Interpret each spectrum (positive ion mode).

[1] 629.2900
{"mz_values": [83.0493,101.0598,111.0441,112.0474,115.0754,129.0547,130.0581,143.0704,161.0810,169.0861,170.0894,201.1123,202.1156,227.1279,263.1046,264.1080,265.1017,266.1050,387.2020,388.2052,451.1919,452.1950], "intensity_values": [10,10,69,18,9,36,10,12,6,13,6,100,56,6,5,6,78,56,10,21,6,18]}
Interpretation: Low-mass fragments fit 143.0704 C7H11O3+, 129.0547 C6H9O3+, 115.0754 C6H11O2+, 111.0441 C6H7O2+, 101.0598 C5H9O2+, 83.0493 C5H7O+. It comes off at 10.3 min.

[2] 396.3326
{"mz_values": [85.1014,89.0598,107.0704,133.0860,151.0966,177.1124,195.1229,239.1491,378.3161,379.3059], "intensity_values": [16,100,3,72,6,13,5,66,4,14], "annotation": ["C6H13+","C4H9O2+","","C6H13O3+","C6H15O4+","C8H17O4+","C8H19O5+","C10H23O6+","","C20H43O6+ loss of NH3"]}
Interpretation: Tentatively 2-[2-[2-[2-(2-decoxyethoxy)ethoxy]ethoxy]ethoxy]ethanol, CCCCCCCCCCOCCOCCOCCOCCOCCO or a related isomer (C20H42O6, [M+NH4]+). Likely class: Organooxygen compounds. Estimated probability 0.50. It comes off at 10.3 min.
Possible structures for C20H42O6 [M+NH4]+ (probability): 2-[2-[2-[2-(2-decoxyethoxy)ethoxy]ethoxy]ethoxy]ethanol, CCCCCCCCCCOCCOCCOCCOCCOCCO (0.50); CCCCC(C)CCCCOCCOCCOCCOCCOCCO (0.06); CCCCCCC(C)CCOCCOCCOCCOCCOCCO (0.05); CC(C)CCCCCCCOCCOCCOCCOCCOCCO (0.04); CCCCCC(C)CCCOCCOCCOCCOCCOCCO (0.04); something else (0.31)

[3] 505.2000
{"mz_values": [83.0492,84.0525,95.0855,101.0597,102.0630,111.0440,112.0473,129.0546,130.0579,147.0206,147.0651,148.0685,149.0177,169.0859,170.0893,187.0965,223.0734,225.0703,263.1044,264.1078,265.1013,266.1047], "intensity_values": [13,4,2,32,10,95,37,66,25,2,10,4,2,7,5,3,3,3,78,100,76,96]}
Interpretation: Low-mass fragments fit 111.0440 C6H7O2+, 101.0597 C5H9O2+, 83.0492 C5H7O+. It comes off at 10.3 min.

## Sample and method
Source given for the study: environmental samples
Mass spectrometer: Q Exactive
Study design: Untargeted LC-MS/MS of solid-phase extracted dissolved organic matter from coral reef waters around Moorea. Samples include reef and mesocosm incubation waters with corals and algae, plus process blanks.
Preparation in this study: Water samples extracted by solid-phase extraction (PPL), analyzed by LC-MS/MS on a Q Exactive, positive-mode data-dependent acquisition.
Extract: solid-phase extraction (PPL)
Setting: coral reef, Moorea
Material: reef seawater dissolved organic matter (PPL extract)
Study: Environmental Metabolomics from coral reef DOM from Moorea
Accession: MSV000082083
